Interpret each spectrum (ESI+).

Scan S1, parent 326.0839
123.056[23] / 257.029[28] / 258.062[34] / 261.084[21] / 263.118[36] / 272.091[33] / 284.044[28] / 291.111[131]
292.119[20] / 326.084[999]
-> Best ion formula, uncertain: C18H14ClFN3+. Elutes at 7.9 min.

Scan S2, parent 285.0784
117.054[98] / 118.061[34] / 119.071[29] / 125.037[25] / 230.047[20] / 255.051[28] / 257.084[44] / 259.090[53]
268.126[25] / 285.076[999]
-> Neutral losses: CO to 257.084. Fragments with one fitting formula: 117.054 C5H9O3+. Elutes at 8.1 min.

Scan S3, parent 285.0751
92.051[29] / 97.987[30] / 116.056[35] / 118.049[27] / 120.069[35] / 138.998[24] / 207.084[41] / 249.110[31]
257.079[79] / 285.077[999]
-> Neutral losses: CO to 257.079. Fragments with one fitting formula: 118.049 C4H8NO3+. Elutes at 8.2 min.

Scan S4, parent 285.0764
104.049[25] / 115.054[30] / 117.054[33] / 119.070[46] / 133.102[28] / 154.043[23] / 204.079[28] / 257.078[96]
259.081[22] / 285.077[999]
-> Best ion formula, uncertain: C16H14ClN2O+. Elutes at 8.5 min.

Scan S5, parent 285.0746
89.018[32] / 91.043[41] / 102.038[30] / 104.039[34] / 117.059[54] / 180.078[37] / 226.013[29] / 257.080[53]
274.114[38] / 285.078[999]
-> Neutral losses: CO to 257.080. Elutes at 8.9 min.

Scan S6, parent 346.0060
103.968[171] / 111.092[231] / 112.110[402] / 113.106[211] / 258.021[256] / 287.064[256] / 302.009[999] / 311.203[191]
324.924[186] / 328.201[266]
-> Fragments with one fitting formula: 113.106 C6H13N2+, 112.110 C7H14N+, 111.092 C6H11N2+. Elutes at 9.1 min.

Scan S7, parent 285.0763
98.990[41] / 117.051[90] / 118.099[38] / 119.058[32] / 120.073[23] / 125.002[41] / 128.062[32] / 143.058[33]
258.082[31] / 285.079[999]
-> No confident match or formula. Elutes at 9.3 min.

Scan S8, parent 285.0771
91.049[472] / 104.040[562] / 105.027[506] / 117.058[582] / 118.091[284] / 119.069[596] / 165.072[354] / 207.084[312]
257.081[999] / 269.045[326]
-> Neutral losses: CO to 257.081. Fragments with one fitting formula: 119.069 C5H11O3+. Elutes at 9.4 min.

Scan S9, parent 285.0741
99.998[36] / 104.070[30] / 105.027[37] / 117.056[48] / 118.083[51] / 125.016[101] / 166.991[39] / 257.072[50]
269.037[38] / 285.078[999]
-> Fragments with one fitting formula: 104.070 C4H10NO2+. Elutes at 9.4 min.

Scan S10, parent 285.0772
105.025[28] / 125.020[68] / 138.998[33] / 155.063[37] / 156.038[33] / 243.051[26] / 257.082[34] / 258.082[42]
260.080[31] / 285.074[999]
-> Neutral losses: CO to 257.082. Elutes at 9.5 min.

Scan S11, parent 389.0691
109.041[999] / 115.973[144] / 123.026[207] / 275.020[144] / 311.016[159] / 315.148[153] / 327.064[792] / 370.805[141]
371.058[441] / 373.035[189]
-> Formula candidates: C18H12F3N4OS+ (76% of fragment height). Neutral losses: H2O to 371.058. Elutes at 9.6 min.

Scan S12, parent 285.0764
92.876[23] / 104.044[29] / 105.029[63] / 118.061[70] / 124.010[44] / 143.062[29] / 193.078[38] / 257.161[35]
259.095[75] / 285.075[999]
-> Best ion formula, uncertain: C16H14ClN2O+. This scan alone may not settle the call. Elutes at 9.9 min.

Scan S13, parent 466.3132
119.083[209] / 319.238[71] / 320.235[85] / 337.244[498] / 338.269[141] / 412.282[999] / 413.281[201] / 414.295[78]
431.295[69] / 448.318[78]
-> Tentatively glycocholic acid, CC(CCC(=O)NCC(=O)O)C1CCC2C3C(O)CC4CC(O)CCC4(C)C3CC(O)C12C or a related isomer (C26H43NO6, [M+H]+). Likely class: Steroids and steroid derivatives. Elutes at 10.0 min.
Peaks:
- 412.282: C26H38NO3+ (loss of 3 H2O)
- 338.269: C20H36NO3+ (loss of C6H8O3)
- 320.235: C23H30N+ (loss of C3H14O6)
- 319.238: C24H31+ (loss of C2H13NO6)

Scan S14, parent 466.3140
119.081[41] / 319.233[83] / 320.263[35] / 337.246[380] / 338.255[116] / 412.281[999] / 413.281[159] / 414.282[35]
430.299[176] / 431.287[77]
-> Tentatively glycocholic acid, CC(CCC(=O)NCC(=O)O)C1CCC2C3C(O)CC4CC(O)CCC4(C)C3CC(O)C12C (C26H43NO6, [M+H]+). Likely class: Steroids and steroid derivatives. Elutes at 10.0 min.
Candidates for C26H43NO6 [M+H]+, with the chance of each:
- 56% glycocholic acid, CC(CCC(=O)NCC(=O)O)C1CCC2C3C(O)CC4CC(O)CCC4(C)C3CC(O)C12C
- 12% CC(CCC(=O)NCC(=O)O)C1CCC2C3(O)CCC4CC(O)CCC4(C)C3CC(O)C12C
- 32% other
Peaks:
- 412.281: C26H38NO3+ (loss of 3 H2O)
- 338.255: C16H36NO6+ (loss of C10H8)

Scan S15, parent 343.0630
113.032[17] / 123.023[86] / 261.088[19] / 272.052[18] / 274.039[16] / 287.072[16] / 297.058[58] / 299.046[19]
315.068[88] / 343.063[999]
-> Neutral losses: CO to 315.068, CH2O2 to 297.058. Elutes at 10.1 min.

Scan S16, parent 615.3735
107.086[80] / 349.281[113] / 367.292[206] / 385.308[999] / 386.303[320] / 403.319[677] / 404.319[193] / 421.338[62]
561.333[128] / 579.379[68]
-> Likely formula C32H54O11 ([M+H]+, ion C32H55O11+). Likely class: Steroids and steroid derivatives. This scan alone may not settle the call. Elutes at 10.1 min.
Peaks:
- 403.319: C26H43O3+
- 385.308: C26H41O2+
- 107.086: C8H11+

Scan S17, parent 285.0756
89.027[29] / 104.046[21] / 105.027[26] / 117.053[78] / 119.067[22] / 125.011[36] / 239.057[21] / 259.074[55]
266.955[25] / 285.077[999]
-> Fragments with one fitting formula: 117.053 C5H9O3+. Elutes at 10.3 min.

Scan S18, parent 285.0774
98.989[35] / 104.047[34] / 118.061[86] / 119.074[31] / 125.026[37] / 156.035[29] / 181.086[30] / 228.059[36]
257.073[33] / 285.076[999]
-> Best ion formula, uncertain: C16H14ClN2O+. This scan alone may not settle the call. Elutes at 10.3 min.

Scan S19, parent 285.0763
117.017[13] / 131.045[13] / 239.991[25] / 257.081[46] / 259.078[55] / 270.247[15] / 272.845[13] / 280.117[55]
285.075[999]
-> Best ion formula, uncertain: C16H14ClN2O+. This scan alone may not settle the call. Elutes at 10.4 min.

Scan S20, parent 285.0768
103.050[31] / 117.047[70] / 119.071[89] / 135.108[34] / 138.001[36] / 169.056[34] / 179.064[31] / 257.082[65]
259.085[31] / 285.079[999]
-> Best ion formula, uncertain: C16H14ClN2O+. This scan alone may not settle the call. Elutes at 10.4 min.

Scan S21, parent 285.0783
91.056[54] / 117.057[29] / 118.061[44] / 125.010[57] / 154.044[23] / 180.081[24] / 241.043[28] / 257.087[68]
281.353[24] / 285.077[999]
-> Best ion formula, uncertain: C16H14ClN2O+. This scan alone may not settle the call. Elutes at 10.4 min.

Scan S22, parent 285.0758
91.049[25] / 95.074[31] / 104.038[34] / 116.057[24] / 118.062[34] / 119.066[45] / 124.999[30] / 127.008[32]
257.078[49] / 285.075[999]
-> Best ion formula, uncertain: C16H14ClN2O+. This scan alone may not settle the call. Elutes at 10.4 min.

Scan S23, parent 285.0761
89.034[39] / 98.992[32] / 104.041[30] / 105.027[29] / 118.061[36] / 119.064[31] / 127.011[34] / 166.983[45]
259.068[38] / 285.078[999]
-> Best ion formula, uncertain: C16H14ClN2O+. This scan alone may not settle the call. Elutes at 10.4 min.

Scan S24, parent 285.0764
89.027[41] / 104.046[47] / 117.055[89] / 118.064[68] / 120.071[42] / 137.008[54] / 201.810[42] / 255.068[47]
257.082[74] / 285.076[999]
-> Best ion formula, uncertain: C16H14ClN2O+. Elutes at 10.5 min.

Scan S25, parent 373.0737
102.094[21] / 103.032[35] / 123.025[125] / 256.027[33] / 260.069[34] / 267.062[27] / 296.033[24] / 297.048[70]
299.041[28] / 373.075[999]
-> Formula candidates: C19H18ClN2O2S+ (76% of fragment height). Elutes at 10.5 min.

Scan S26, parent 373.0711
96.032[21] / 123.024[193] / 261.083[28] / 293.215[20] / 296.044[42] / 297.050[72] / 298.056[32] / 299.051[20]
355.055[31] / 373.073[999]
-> Formula candidates: C14H17N2O8S+ (76% of fragment height). Elutes at 10.5 min.

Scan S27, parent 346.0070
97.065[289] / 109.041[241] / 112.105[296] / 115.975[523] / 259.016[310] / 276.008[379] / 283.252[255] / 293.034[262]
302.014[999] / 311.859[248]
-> Unknown. Elutes at 10.9 min.

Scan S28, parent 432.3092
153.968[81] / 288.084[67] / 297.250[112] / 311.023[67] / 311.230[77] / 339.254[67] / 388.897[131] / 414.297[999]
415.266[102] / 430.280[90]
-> Best ion formula, uncertain: C26H42NO4+. Elutes at 11.6 min.
Peaks:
- 414.297: C26H40NO3+ (loss of H2O)
- 339.254: C20H35O4+ (loss of C6H7N)

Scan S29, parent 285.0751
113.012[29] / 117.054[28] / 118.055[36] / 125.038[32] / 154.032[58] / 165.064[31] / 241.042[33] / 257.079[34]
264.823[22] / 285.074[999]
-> Neutral losses: CO to 257.079. Fragments with one fitting formula: 117.054 C5H9O3+. Elutes at 11.7 min.

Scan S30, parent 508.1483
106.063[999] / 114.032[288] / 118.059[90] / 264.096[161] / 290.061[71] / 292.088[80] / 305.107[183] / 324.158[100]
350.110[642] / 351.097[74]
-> Not annotated. Elutes at 12.1 min.

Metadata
Organism or sample type: Homo sapiens
Instrument: micrOTOF-Q II
Extract: acetonitrile-methanol (1:1)
Material: blood
Clinical group: COVID-19 (SARS-CoV-2), hospitalized
Method: reverse phase C18, ESI positive, micrOTOF-Q II
Study: Randomized clinical trial for the treatment of moderate to severe cases of the disease caused by the new coronavirus-2019 with chloroquine and placebo versus chloroquine and colchicine
Keywords: SARS-CoV-2, Covid-19, chloroquine, colchicine, CoronaMassKB
